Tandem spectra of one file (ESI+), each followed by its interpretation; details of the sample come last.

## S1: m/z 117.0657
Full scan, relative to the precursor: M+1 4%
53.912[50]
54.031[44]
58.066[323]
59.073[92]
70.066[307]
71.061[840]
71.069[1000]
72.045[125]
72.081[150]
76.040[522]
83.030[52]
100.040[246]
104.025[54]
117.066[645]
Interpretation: Neutral losses: NH3 to 100.040, CH3NO to 72.045, CH2O2 to 71.061. Retention time: 11.3 min. Collision energy 53.

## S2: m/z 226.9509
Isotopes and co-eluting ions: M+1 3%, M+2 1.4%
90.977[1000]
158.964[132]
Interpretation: Probably not a sample metabolite as such: salt cluster ion, C3HO4F3Na3+. Estimated probability 0.97. Retention time: 11.4 min. Collision energy 53.

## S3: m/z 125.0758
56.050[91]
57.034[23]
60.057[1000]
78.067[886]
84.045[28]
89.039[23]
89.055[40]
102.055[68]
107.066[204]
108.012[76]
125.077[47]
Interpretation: Neutral losses: H2O to 107.066. Retention time: 11.3 min. Collision energy 53.

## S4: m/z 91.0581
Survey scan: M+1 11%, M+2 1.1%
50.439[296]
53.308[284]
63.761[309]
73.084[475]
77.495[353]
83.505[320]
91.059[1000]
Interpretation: Tentative composition C3H8NO2+. What was isolated is the M+1 isotope of that ion. Retention time: 11.3 min. Collision energy 53.

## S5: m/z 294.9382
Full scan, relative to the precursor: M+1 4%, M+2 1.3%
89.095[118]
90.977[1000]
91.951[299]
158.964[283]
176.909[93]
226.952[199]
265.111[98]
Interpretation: Likely inorganic or metal-containing ion. Estimated probability 0.80. Retention time: 11.4 min. Collision energy 53.

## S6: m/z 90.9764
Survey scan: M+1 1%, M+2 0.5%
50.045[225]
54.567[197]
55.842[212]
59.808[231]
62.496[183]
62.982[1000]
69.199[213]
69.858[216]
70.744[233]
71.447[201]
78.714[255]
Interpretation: Likely inorganic or metal-containing ion. Estimated probability 0.80. Retention time: 11.3 min. Collision energy 53.

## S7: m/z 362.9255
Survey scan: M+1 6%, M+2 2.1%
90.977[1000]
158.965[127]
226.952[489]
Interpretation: Likely inorganic or metal-containing ion. Estimated probability 0.80. Retention time: 11.4 min. Collision energy 53.

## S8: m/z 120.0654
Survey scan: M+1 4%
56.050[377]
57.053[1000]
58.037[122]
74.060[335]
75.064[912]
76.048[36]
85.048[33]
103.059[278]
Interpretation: C4H10NO3+; most likely C4H9NO3 as [M+H]+. No structure assigned. Retention time: 11.3 min. Collision energy 53.

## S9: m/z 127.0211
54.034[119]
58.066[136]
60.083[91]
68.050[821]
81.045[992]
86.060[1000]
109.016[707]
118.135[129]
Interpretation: Unassigned. The spectrum may be mixed. Retention time: 11.2 min. Collision energy 53.

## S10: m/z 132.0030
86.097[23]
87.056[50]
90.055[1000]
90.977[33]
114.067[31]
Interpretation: Unknown. The spectrum may be mixed. Retention time: 11.4 min. Collision energy 53.

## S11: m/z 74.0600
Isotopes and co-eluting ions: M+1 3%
56.050[1000] = C3H6N+ (loss of H2O)
57.034[450] = C3H5O+ (loss of NH3)
74.060[810] = C3H8NO+ (precursor)
Interpretation: C3H8NO+; most likely C3H7NO as [M+H]+. No structure assigned. Estimated probability 0.92. Retention time: 11.3 min. Collision energy 53.
Ranked candidates for C3H7NO [M+H]+: Aminoacetone, CC(=O)CN (32%) | other (68%)

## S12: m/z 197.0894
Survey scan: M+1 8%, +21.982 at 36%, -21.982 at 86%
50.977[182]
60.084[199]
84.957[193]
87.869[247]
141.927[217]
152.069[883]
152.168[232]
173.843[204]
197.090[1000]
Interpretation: Tentative composition C7H14N2NaO3+. This scan alone may not settle the call. Retention time: 11.3 min. Collision energy 53.

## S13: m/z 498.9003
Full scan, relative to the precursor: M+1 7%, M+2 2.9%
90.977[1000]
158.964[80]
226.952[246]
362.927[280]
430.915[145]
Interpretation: Likely inorganic or metal-containing ion. Estimated probability 0.80. Retention time: 11.4 min. Collision energy 53.

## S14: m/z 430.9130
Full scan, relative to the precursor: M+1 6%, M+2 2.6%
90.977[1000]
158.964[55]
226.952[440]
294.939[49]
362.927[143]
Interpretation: Likely inorganic or metal-containing ion. Estimated probability 0.80. Retention time: 11.4 min. Collision energy 53.

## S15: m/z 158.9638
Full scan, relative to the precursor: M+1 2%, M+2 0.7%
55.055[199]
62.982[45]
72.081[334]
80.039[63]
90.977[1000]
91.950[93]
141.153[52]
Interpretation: Unassigned. Retention time: 11.3 min. Collision energy 53.

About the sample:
Source: Rattus norvegicus
Mass spectrometer: Thermo Q Exactive Orbitrap
Health: control (group housed)
Time: 3 weeks treatment
Dose: 15 mg/kg/day
Treatment: fluoxetine
Material: serum
This injection: group: Control
Study: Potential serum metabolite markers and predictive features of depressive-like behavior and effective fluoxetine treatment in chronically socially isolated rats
